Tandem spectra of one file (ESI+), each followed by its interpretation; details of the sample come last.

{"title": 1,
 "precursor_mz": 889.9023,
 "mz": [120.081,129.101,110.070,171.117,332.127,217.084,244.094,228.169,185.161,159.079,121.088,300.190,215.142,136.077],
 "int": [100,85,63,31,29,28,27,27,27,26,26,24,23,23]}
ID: Fragments with one fitting formula: 171.117 C13H15+, 120.081 C8H10N+. Elutes at 407 s.

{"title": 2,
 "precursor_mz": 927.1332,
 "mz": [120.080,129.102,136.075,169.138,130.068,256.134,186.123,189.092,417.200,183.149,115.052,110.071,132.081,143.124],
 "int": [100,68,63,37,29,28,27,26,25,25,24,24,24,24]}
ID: Fragments with one fitting formula: 132.081 C9H10N+. Elutes at 409 s.

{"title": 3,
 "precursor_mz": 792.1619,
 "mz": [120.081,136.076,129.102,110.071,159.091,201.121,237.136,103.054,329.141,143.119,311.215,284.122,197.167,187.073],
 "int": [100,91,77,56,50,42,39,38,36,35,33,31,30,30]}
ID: Fragments with one fitting formula: 136.076 C8H10NO+, 120.081 C8H10N+, 103.054 C8H7+. Elutes at 411 s.

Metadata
MS platform: maXis
This injection: method: aqueous extract, maXis; run type: blank
Project: Human dataset
Accession: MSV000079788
